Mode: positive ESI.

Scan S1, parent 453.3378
strong (>30%): 187.040 [C11H7O3+]
medium (5-30%): 131.865 167.994 188.043 209.092 344.255 407.340 450.401 451.204 453.336 [precursor]
Best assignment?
Ion formula probably C30H45O3+. A better scan would help confirm this. Estimated probability 0.68. tR 14.4 min.

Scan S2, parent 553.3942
strong (>30%): 313.182 [C20H25O3+]
medium (5-30%): 314.187 553.394 [precursor]
weak (<5%): 199.130 248.146 263.205 313.230 315.187 549.896 551.363
Annotation?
Ion formula probably C35H53O5+. A better scan would help confirm this. Estimated probability 0.76. tR 14.4 min.
Structure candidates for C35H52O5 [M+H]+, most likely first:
8-Hydroxyhyperforin 8,1-hemiacetal, CC(C)=CCCC1(C)C(CC=C(C)C)CC2(CC=C(C)C)C(=O)C3(CC=C(C)C)OC2(O)C1(C(=O)C(C)C)C3=O, p=0.10
not listed, p=0.90

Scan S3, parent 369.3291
strong (>30%): 187.124 [C12H15N2+] 369.328 [precursor]
medium (5-30%): 174.118 188.129 199.126 200.131 354.305
weak (<5%): 145.029 186.116 213.141 [C14H17N2+]
What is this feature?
Ion formula probably C25H41N2+. Estimated probability 0.80. tR 14.6 min.

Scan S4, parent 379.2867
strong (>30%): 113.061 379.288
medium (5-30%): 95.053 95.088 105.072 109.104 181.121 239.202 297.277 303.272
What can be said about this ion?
Ion formula probably C23H39O4+. A better scan would help confirm this. tR 12.5 min.

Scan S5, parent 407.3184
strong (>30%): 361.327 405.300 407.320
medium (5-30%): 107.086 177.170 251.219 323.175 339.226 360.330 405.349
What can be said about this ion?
Low-mass fragments fit 107.086 C8H11+. No formula scored well. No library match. tR 12.6 min.

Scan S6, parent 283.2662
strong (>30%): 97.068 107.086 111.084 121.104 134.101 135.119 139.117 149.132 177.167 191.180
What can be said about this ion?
Composition C18H35O2+; not identified further. A better scan would help confirm this. Much of the strong signal is not assigned to this ion. tR 12.6 min.

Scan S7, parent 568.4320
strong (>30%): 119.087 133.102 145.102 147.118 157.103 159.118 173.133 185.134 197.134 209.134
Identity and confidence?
Candidate ion formulas, none certain: C29H63NO7P+ (score 0.18, explains 100%); C36H58NO4+ (score 0.13, explains 96%). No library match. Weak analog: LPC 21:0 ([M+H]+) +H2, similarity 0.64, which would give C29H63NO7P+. tR 13.5 min.

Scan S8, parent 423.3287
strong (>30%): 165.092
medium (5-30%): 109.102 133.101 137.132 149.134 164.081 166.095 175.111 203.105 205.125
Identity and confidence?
Low-mass fragments fit 149.134 C11H17+, 109.102 C8H13+. No formula scored well. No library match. tR 13.9 min.

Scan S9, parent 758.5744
strong (>30%): 184.074
medium (5-30%): 185.080 186.071 299.260 [C18H35O3+] 362.309 363.314 405.301 [C25H41O4+] 720.643
weak (<5%): 129.143 423.302 [C25H44O3P+]
Annotation?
Probably PC 34:2, C42H80NO8P, as [M+H]+. Estimated probability 0.74. tR 13.0 min.

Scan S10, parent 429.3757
strong (>30%): 165.093 [C10H13O2+]
medium (5-30%): 137.098 [C9H13O+] 149.098 [C10H13O+] 163.113 [C11H15O+] 164.084 166.096 177.091 [C11H13O2+] 191.108 [C12H15O2+] 205.124 [C13H17O2+] 429.375 [precursor]
Best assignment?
Likely formula C29H48O2 ([M+H]+, ion C29H49O2+). Estimated probability 0.74. tR 14.9 min.
Structure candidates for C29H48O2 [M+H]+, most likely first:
C=C(C)CCCC(C)CCCC(C)CCCC1(C)CCc2c(C)c(O)c(C)c(C)c2O1, p=0.30
C=C(C)C(CCC(C)CCCC(C)C)CCC1(C)CCc2c(C)c(O)c(C)c(C)c2O1, p=0.03
not listed, p=0.67

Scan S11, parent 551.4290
strong (>30%): 119.087 [C9H11+] 131.086 [C10H11+] 133.102 [C10H13+] 135.120 145.104 157.104 159.117 [C12H15+] 161.130 175.150 [C13H19+] 211.150 [C16H19+]
What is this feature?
Ion formula probably C40H55O+. Class: Prenol lipids. A better scan would help confirm this. Estimated probability 0.87. tR 13.5 min.

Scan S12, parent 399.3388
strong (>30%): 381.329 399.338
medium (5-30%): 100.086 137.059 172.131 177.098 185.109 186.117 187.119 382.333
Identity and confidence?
Losses from the precursor: H2O to 381.329. Candidate ion formulas, none certain: C26H43N2O+ (score 0.50, explains 41%). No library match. tR 14.4 min.

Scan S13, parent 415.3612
strong (>30%): 151.076 [C9H11O2+] 177.092 [C11H13O2+]
medium (5-30%): 119.087 [C9H11+] 135.080 [C9H11O+] 149.099 187.126 191.108 [C12H15O2+] 205.122 [C13H17O2+] 395.349 413.340
Best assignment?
Ion formula probably C28H47O2+. A better scan would help confirm this. Estimated probability 0.74. tR 14.0 min.

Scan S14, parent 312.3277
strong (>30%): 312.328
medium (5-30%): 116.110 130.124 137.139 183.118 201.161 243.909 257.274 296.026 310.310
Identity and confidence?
Ion formula probably C20H42NO+. A better scan would help confirm this. tR 13.6 min.

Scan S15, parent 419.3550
strong (>30%): 153.055 [C8H9O3+]
medium (5-30%): 125.062 141.057 154.060 419.355 [precursor]
weak (<5%): 146.987 155.014 243.989 270.284 365.252
Annotation?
Ion formula probably C27H47O3+. A better scan would help confirm this. Estimated probability 0.79. tR 14.3 min.

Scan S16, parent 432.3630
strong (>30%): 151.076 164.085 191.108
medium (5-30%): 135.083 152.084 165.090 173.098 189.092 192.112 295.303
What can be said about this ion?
Candidate ion formulas, none certain: C24H50NO5+ (score 0.51, explains 76%). If C24H50NO5+: assigned ions: 295.303 C20H39O+, 191.108 C12H15O2+, 173.098 C12H13O+, 151.076 C9H11O2+. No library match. tR 13.5 min.

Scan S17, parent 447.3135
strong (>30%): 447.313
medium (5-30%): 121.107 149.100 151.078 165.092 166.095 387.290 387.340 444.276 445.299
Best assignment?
Losses from the precursor: C2H4O2 to 387.290. No formula scored well. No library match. tR 12.5 min.

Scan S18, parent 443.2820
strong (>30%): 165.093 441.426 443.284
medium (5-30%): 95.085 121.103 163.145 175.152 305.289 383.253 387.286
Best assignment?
No formula scored well. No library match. tR 12.5 min.

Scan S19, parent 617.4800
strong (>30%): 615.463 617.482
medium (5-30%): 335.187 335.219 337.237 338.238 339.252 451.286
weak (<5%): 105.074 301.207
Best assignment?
Ion formula probably C36H66NaO6+. A better scan would help confirm this. tR 13.2 min.

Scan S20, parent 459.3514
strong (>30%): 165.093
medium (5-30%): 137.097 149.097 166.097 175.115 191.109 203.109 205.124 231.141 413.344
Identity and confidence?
Composition C29H47O4+; not identified further. A better scan would help confirm this. Much of the strong signal is not assigned to this ion. tR 12.7 min.

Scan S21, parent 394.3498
strong (>30%): 394.349 [precursor]
medium (5-30%): 134.098 [C9H12N+] 323.261
weak (<5%): 106.067 133.089 135.101 282.224 [C20H28N+] 322.254 [C23H32N+] 324.267
Identity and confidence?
[M+H]+ of C28H43N, probably DODPA, CC(C)(C)CC(C)(C)c1ccc(Nc2ccc(C(C)(C)CC(C)(C)C)cc2)cc1. Class: Benzene and substituted derivatives. Estimated probability 0.71. tR 14.1 min.
Structure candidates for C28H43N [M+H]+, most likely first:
DODPA, CC(C)(C)CC(C)(C)c1ccc(Nc2ccc(C(C)(C)CC(C)(C)C)cc2)cc1, p=0.71
CCCCCC(C)(C)c1ccc(Nc2ccc(C(C)(C)CCCCC)cc2)cc1, p=0.12
CCC(C)(C)C(C)(C)c1ccc(Nc2ccc(C(C)(C)C(C)(C)CC)cc2)cc1, p=0.04
not listed, p=0.13

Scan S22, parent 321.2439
strong (>30%): 151.113 [C10H15O+]
medium (5-30%): 119.090 123.081 [C8H11O+] 135.082 [C9H11O+] 149.142 152.115 165.127 [C11H17O+] 173.136 179.141 321.244 [precursor]
What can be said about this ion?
Ion formula probably C20H33O3+. Estimated probability 0.84. tR 14.2 min.

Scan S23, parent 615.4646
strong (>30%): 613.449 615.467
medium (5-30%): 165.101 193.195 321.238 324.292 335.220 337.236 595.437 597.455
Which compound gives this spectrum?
Losses from the precursor: H2O to 597.455. No formula scored well. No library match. tR 12.9 min.

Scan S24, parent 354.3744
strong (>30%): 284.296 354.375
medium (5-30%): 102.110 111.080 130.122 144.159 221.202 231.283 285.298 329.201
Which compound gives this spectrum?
Tentatively amylamine-C18:0, CCCCCCCCCCCCCCCCCC(=O)NCCCCC or a related isomer (C23H47NO, [M+H]+). tR 13.9 min.

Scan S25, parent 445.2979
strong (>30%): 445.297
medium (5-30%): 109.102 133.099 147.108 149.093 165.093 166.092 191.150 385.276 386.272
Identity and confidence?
Losses from the precursor: C2H4O2 to 385.276. Low-mass fragments fit 109.102 C8H13+. No formula scored well. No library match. tR 12.8 min.

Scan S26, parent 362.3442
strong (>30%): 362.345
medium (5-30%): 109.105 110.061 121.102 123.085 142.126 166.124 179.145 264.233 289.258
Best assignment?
Ion formula probably C24H44NO+. A better scan would help confirm this. tR 13.3 min.

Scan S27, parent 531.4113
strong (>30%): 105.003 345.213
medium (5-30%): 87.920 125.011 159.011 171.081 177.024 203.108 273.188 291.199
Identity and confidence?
Ion formula probably C30H59O5S+. Much of the strong signal is not assigned to this ion. tR 14.4 min.

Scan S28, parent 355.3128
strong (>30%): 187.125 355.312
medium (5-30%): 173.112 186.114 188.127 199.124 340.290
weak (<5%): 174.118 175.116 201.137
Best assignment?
Candidate ion formulas, none certain: C24H39N2+ (score 0.13, explains 44%). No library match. tR 14.3 min.

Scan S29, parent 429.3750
strong (>30%): 165.093 [C10H13O2+]
medium (5-30%): 149.096 [C10H13O+] 163.112 [C11H15O+] 164.083 166.094 177.092 [C11H13O2+] 191.108 [C12H15O2+] 205.123 [C13H17O2+] 219.138 [C14H19O2+] 429.378 [precursor]
Best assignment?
Likely formula C29H48O2 ([M+H]+, ion C29H49O2+). Estimated probability 0.73. tR 14.9 min.
Structure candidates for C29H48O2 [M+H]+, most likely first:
C=C(C)CCCC(C)CCCC(C)CCCC1(C)CCc2c(C)c(O)c(C)c(C)c2O1, p=0.30
C=C(C)C(CCC(C)CCCC(C)C)CCC1(C)CCc2c(C)c(O)c(C)c(C)c2O1, p=0.03
not listed, p=0.67

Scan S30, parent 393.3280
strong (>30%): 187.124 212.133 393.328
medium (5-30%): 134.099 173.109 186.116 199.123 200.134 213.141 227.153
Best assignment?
Candidate ion formulas, none certain: C27H41N2+ (score 0.08, explains 72%). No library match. tR 14.3 min.

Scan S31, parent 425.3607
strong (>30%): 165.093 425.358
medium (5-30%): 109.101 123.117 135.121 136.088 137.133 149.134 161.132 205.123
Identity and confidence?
Low-mass fragments fit 149.134 C11H17+, 137.133 C10H17+. No formula scored well. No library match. tR 13.9 min.

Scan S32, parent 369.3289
strong (>30%): 187.124 [C12H15N2+] 369.328 [precursor]
medium (5-30%): 186.117 188.128 199.124 [C13H15N2+] 200.132 213.140 [C14H17N2+] 354.305
weak (<5%): 174.118 355.307
Which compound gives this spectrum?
Ion formula probably C25H41N2+. Estimated probability 0.80. tR 14.7 min.

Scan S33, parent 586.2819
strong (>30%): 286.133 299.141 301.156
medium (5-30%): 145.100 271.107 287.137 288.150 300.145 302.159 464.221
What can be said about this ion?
Candidate ion formulas, none certain: C28H44NO12+ (score 0.11, explains 90%). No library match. tR 13.4 min.

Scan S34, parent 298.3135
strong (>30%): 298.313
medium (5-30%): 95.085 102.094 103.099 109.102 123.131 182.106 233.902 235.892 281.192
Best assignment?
Ion formula probably C19H40NO+. A better scan would help confirm this. tR 12.9 min.

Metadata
Organism or sample type: Homo sapiens
Acquired on: maXis
Study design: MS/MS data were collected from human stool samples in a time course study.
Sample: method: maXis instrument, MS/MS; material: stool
Data set: Human Stool Study from Human Stool
Tags: Human, Time Course, Stool
